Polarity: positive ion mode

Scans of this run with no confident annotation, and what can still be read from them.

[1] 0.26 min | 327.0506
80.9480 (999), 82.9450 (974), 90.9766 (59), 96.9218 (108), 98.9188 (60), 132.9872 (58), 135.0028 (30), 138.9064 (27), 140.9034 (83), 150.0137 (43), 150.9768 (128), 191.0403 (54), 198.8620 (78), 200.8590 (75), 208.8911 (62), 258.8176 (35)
Likely inorganic or metal-containing ion. Confidence 0.80.

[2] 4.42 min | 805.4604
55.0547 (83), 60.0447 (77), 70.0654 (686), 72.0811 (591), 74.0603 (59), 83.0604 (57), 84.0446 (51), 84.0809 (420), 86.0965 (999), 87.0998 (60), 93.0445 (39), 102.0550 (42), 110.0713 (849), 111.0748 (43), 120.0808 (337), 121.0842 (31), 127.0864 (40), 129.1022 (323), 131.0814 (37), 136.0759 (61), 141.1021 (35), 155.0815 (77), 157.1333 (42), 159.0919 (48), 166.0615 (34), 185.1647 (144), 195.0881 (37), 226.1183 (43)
Low-mass fragments fit 129.1022 C6H13N2O+, 120.0808 C8H10N+, 110.0713 C5H8N3+, 86.0965 C5H12N+, 84.0809 C5H10N+, 72.0811 C4H10N+, 70.0654 C4H8N+, 55.0547 C4H7+. No confident formula. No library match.

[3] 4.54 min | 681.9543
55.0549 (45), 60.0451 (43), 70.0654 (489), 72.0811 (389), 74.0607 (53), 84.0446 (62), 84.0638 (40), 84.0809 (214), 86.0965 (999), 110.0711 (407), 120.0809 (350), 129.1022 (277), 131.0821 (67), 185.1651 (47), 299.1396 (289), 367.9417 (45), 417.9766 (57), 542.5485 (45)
Low-mass fragments fit 131.0821 C5H11N2O2+, 129.1022 C6H13N2O+, 120.0809 C8H10N+, 110.0711 C5H8N3+, 86.0965 C5H12N+, 84.0809 C5H10N+, 72.0811 C4H10N+, 70.0654 C4H8N+. No confident formula. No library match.

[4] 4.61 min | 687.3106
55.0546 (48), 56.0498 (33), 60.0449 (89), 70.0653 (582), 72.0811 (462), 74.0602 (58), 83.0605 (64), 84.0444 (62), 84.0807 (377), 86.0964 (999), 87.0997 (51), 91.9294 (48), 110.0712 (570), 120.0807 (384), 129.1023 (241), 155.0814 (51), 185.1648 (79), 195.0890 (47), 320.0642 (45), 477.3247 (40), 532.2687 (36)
Low-mass fragments fit 129.1023 C6H13N2O+, 120.0807 C8H10N+, 110.0712 C5H8N3+, 86.0964 C5H12N+, 84.0807 C5H10N+, 72.0811 C4H10N+, 70.0653 C4H8N+, 60.0449 C2H6NO+. No confident formula. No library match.

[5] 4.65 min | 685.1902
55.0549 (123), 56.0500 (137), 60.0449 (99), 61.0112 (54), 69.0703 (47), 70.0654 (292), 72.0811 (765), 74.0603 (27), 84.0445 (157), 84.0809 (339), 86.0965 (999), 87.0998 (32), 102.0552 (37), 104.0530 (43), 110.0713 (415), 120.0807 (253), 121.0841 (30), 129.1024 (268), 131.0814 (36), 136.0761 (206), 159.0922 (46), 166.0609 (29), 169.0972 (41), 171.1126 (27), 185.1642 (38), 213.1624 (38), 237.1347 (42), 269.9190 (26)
Low-mass fragments fit 136.0761 C8H10NO+, 129.1024 C6H13N2O+, 120.0807 C8H10N+, 110.0713 C5H8N3+, 86.0965 C5H12N+, 84.0809 C5H10N+, 72.0811 C4H10N+, 70.0654 C4H8N+. No confident formula. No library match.

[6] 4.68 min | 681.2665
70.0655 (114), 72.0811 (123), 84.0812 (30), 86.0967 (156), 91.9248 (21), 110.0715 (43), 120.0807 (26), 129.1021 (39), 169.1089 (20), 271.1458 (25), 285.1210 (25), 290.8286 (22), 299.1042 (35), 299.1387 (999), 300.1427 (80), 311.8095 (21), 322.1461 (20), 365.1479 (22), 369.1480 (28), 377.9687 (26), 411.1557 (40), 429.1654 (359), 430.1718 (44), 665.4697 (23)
Low-mass fragments fit 86.0967 C5H12N+, 72.0811 C4H10N+, 70.0655 C4H8N+. No confident formula. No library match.

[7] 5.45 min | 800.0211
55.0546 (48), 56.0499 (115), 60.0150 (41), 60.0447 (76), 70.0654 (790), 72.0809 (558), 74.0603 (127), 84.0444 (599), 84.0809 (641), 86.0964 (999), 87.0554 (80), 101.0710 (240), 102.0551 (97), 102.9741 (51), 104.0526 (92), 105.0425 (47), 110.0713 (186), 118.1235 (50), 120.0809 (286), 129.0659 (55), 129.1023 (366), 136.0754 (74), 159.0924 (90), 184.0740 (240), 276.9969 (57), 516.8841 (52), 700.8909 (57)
Low-mass fragments fit 129.1023 C6H13N2O+, 120.0809 C8H10N+, 101.0710 C4H9N2O+, 86.0964 C5H12N+, 84.0809 C5H10N+, 84.0444 C4H6NO+, 72.0809 C4H10N+, 70.0654 C4H8N+. No confident formula. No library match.

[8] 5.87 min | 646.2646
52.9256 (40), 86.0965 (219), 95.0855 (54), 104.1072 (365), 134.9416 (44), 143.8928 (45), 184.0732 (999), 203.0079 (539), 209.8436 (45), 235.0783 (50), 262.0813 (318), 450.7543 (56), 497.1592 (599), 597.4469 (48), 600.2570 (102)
Low-mass fragments fit 104.1072 C5H14NO+, 95.0855 C7H11+, 86.0965 C5H12N+. No confident formula. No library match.

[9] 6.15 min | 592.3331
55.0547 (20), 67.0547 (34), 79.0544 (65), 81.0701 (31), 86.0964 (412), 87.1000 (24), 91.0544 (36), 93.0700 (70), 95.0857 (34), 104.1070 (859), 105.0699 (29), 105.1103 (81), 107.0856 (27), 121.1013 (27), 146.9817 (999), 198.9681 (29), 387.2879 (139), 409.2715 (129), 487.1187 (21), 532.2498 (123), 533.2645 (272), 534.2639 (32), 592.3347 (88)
Low-mass fragments fit 104.1070 C5H14NO+, 93.0700 C7H9+, 86.0964 C5H12N+, 79.0544 C6H7+. No confident formula. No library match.

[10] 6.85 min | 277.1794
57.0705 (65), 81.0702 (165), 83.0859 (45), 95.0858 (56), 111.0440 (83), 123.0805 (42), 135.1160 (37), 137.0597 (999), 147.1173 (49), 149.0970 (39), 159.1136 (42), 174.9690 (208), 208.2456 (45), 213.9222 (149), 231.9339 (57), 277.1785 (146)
Tentatively shogaol, CCCCCC=CC(=O)CCc1ccc(O)c(OC)c1 or a related isomer (C17H24O3, [M+H]+). Confidence 0.53.
Structure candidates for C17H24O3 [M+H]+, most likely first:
  shogaol, CCCCCC=CC(=O)CCc1ccc(O)c(OC)c1: 22%
  2-(4-hydroxyphenyl)ethenyl nonanoate, CCCCCCCCC(=O)OC=Cc1ccc(O)cc1: 5%
  other: 73%

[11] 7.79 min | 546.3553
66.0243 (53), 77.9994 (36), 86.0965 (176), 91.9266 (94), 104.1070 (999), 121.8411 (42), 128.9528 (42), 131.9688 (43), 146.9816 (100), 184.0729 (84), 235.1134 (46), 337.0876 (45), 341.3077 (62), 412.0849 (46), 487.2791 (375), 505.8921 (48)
Likely formula C26H54NO7P ([M+Na]+, ion C26H54NNaO7P+). Confidence 0.94.

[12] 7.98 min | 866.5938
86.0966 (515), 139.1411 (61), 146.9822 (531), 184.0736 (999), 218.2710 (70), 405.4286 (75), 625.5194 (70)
A weak lead: PC 40:6;O2, C48H84NO10P, [M+H]+. Confidence 0.60.

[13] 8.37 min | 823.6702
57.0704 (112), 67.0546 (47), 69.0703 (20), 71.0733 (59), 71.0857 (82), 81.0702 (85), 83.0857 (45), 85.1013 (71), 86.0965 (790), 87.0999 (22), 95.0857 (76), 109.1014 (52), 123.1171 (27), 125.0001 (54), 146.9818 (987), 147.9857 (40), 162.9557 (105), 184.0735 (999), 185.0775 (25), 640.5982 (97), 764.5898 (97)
Best ion formula, uncertain: C46H93N2NaO6P+. Confidence 0.58.

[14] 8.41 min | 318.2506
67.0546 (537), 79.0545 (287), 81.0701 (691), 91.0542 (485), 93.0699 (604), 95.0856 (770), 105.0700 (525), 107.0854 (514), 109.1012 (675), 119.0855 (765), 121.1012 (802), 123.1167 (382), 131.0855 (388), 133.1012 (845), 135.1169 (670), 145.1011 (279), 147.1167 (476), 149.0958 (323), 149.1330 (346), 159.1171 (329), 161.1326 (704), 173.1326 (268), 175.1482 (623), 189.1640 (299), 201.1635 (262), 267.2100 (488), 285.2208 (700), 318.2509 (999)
Ion formula C21H33O2+; adduct and structure open. The selected precursor is its M+1 isotope peak. Confidence 0.96.

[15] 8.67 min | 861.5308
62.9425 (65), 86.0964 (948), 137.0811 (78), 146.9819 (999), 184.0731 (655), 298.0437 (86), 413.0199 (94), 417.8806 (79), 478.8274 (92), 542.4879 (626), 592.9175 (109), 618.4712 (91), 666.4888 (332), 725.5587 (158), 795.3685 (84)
Low-mass fragments fit 137.0811 C5H13O4+, 86.0964 C5H12N+. No confident formula. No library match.

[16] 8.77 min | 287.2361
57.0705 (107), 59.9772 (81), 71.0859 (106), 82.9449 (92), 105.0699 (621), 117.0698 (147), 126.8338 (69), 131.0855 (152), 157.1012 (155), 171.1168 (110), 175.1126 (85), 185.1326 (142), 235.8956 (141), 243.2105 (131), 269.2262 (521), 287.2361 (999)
Neutral losses: H2O to 269.2262. Best ion formula, uncertain: C20H31O+. This scan alone may not settle the call. Confidence 0.83.

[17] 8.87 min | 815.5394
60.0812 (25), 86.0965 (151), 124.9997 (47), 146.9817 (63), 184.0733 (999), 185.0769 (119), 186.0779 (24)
Ion formula C45H78NNaO8P+; adduct and structure open. The selected precursor is its M+1 isotope peak. Confidence 0.90.
